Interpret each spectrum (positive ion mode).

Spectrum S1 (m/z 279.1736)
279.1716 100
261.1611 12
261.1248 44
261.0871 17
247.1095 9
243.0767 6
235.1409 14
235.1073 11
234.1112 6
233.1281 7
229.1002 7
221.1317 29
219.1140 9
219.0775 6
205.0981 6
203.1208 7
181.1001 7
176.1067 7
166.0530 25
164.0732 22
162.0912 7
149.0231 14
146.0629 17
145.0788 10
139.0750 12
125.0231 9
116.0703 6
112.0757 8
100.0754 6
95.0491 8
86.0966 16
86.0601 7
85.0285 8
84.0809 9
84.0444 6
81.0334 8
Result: Tentative composition C12H27N2O3S+. This scan alone may not settle the call. Estimated probability 0.75. Retention 0.6 min.
Peaks:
  m/z 81.0334 C5H5O+ (C7H22N2O2S lost)
  m/z 84.0444 C4H6NO+ (C8H21NO2S lost)
  m/z 84.0809 C5H10N+ (C7H17NO3S lost)
  m/z 85.0285 C4H5O2+ (C8H22N2OS lost)
  m/z 86.0601 C4H8NO+ (C8H19NO2S lost)
  m/z 86.0966 C5H12N+ (C7H15NO3S lost)
  m/z 95.0491 C6H7O+ (C6H20N2O2S lost)
  m/z 100.0754 C5H10NO+ (C7H17NO2S lost)
  m/z 112.0757 C6H10NO+ (C6H17NO2S lost)
  m/z 116.0703 C5H10NO2+ (C7H17NOS lost)
  m/z 125.0231 C6H5O3+ (C6H22N2S lost)
  m/z 139.0750 C8H11O2+ (C4H16N2OS lost)
  m/z 145.0788 C6H13N2S+ (C6H14O3 lost)
  m/z 146.0629 C6H12NOS+ (C6H15NO2 lost)
  m/z 164.0732 C6H14NO2S+ (C6H13NO lost)
  m/z 166.0530 C5H12NO3S+ (C7H15N lost)
  m/z 181.1001 C6H17N2O2S+ (C6H10O lost)
  m/z 203.1208 C9H19N2OS+ (C3H8O2 lost)
  m/z 221.1317 C9H21N2O2S+ (C3H6O lost)
  m/z 279.1716 precursor

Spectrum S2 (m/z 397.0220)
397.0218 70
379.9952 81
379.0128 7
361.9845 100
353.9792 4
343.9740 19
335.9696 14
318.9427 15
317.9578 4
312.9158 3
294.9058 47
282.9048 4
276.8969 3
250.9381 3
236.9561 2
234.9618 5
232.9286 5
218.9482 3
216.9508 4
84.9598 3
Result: Neutral losses: NH3 to 379.9952, H2O + NH3 to 361.9845. Formula candidates: C10H14N4O9PS+ (80% of fragment height). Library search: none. Retention 0.6 min.

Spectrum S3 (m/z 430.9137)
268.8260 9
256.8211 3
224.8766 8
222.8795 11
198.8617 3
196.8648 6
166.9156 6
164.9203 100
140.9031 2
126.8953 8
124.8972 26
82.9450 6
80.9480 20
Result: Likely inorganic or metal-containing ion. Estimated probability 0.80. Retention 0.6 min.

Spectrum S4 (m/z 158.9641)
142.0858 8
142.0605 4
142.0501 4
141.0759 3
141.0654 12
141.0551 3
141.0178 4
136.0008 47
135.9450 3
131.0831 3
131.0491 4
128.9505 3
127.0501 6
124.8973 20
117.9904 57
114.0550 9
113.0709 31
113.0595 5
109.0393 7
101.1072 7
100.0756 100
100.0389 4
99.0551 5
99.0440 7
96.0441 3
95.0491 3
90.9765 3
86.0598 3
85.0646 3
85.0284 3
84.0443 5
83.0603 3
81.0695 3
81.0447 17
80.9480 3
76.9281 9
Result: Likely inorganic or metal-containing ion. This scan alone may not settle the call. Estimated probability 0.78. Retention 0.6 min.

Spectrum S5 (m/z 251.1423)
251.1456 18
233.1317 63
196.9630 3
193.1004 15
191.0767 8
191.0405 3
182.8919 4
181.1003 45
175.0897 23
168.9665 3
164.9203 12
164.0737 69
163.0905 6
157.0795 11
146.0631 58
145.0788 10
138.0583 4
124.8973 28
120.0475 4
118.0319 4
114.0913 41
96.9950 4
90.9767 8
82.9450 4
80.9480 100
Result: Neutral losses: H2O to 233.1317. Low-mass fragments fit 114.0913 C6H12NO+. Formula: undetermined. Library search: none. Retention 0.6 min.

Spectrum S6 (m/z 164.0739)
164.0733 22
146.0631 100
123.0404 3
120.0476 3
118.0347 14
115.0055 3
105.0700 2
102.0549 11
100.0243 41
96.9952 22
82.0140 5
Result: [M]+ of C6H14NO2S, probably S-methylmethionine, C[S+](C)CCC(N)C(=O)O. Likely class: Carboxylic acids and derivatives. This scan alone may not settle the call. Estimated probability 0.75. Retention 0.6 min.
Candidates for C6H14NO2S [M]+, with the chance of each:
  S-methylmethionine, C[S+](C)CCC(N)C(=O)O (0.75)
  other (0.25)
Peaks:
  m/z 102.0549 C4H8NO2+ (*CCC(N)C(=O)O)
  m/z 146.0631 C6H12NOS+ (H2O lost)
  m/z 164.0733 precursor

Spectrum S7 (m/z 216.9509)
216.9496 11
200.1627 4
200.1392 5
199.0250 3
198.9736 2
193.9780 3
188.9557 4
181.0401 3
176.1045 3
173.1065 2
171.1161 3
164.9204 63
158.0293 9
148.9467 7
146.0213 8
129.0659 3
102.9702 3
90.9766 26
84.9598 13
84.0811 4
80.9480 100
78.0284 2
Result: Likely inorganic or metal-containing ion. Estimated probability 0.80. Retention 0.6 min.

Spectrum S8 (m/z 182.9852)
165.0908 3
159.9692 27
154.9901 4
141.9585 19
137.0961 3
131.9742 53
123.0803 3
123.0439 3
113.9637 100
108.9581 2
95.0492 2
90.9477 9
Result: Likely inorganic or metal-containing ion. This scan alone may not settle the call. Estimated probability 0.78. Retention 0.5 min.

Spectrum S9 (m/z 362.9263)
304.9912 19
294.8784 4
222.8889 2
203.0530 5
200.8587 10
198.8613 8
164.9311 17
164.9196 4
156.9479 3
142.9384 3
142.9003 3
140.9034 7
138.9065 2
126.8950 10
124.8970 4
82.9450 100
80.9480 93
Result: Likely inorganic or metal-containing ion. Estimated probability 0.80. Retention 0.6 min.

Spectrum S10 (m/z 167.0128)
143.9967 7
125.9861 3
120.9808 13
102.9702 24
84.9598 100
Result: Likely inorganic or metal-containing ion. Estimated probability 0.80. Retention 0.5 min.

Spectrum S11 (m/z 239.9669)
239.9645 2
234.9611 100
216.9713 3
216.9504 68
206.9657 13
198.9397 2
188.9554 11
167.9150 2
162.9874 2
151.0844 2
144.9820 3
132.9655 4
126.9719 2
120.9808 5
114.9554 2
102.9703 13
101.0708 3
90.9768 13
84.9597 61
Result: Likely inorganic or metal-containing ion. Estimated probability 0.80. Retention 0.6 min.

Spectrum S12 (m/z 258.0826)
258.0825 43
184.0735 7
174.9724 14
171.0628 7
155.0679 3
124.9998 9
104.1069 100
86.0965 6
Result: Formula: undetermined. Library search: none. Retention 0.6 min.

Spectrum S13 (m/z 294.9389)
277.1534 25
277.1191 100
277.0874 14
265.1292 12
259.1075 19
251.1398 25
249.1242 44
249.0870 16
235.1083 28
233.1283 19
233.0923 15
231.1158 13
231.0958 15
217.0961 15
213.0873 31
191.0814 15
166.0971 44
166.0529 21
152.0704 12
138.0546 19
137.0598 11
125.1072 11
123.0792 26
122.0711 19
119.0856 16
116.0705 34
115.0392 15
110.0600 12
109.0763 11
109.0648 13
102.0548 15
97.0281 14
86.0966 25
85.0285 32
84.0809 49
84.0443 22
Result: Likely inorganic or metal-containing ion. This scan alone may not settle the call. Estimated probability 0.78. Retention 0.6 min.

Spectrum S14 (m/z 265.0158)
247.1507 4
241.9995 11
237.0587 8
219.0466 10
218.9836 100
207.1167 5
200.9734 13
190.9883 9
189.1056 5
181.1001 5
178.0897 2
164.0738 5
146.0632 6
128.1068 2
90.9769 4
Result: Likely metal adduct ion. Estimated probability 0.66. Retention 0.6 min.

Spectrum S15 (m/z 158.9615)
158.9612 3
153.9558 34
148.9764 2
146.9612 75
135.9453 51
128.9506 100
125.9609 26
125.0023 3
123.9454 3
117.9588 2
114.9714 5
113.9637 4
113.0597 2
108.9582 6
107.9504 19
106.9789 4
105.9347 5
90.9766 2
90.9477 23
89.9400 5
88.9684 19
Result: Likely inorganic or metal-containing ion. Estimated probability 0.80. Retention 0.5 min.

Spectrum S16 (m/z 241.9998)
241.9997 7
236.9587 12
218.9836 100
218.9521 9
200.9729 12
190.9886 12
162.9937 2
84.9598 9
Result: Likely inorganic or metal-containing ion. Estimated probability 0.80. Retention 0.6 min.

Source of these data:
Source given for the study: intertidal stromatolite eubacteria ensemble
Mass spectrometer: Q Exactive
Preparation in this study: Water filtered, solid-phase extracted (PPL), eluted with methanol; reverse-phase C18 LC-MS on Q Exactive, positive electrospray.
Sample: site: S6; extract: methanol (100%); material: pool water (dissolved organic matter); setting: stromatolite barrage pool; method: C18 reverse phase, positive ESI, Q Exactive
Data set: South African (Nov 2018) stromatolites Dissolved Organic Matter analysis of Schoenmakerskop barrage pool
